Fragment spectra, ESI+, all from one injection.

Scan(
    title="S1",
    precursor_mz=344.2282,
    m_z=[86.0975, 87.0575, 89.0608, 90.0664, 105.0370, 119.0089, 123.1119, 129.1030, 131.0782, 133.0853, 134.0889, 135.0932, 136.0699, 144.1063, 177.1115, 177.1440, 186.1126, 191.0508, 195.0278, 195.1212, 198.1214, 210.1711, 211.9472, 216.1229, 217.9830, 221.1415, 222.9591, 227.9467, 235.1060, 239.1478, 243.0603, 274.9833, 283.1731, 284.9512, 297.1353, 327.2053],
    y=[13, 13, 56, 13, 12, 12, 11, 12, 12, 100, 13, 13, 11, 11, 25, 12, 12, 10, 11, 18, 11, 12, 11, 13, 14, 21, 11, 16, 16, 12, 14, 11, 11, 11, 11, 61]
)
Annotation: Tentatively heptaethylene glycol, OCCOCCOCCOCCOCCOCCOCCO (C14H30O8, [M+NH4]+). Eluted at 154 s.

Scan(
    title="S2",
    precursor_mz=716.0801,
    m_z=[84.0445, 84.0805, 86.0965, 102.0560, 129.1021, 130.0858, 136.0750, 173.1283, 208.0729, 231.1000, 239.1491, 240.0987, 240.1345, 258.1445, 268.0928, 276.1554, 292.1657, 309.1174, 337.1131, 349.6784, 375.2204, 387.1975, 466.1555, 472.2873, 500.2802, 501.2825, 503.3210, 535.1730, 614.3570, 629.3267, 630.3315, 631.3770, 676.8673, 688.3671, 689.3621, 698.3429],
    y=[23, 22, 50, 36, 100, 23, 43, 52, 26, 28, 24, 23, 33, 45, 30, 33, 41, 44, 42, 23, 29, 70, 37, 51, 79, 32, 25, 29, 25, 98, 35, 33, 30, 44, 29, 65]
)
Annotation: Low-mass fragments fit 102.0560 C4H8NO2+, 86.0965 C5H12N+, 84.0805 C5H10N+. Possible markers: 86.0965 (leucine or isoleucine immonium), 84.0805 (lysine or pipecolate immonium). Eluted at 188 s.

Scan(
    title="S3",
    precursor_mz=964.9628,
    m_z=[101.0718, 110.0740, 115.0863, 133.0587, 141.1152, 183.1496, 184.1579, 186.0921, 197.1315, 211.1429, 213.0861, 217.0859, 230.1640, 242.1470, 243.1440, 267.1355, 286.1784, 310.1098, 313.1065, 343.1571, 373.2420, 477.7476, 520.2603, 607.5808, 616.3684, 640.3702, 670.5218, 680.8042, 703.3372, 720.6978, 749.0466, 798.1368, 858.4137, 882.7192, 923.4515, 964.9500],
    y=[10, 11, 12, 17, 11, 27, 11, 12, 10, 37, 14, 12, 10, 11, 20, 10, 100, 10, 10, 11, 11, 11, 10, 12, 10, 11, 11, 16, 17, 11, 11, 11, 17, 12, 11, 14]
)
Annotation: Low-mass fragments fit 115.0863 C5H11N2O+, 101.0718 C4H9N2O+. Eluted at 218 s.

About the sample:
Species: Homo sapiens
Mass spectrometer: maXis
Method: RPLC positive mode, maXis impact HD
Material: breast milk
Project: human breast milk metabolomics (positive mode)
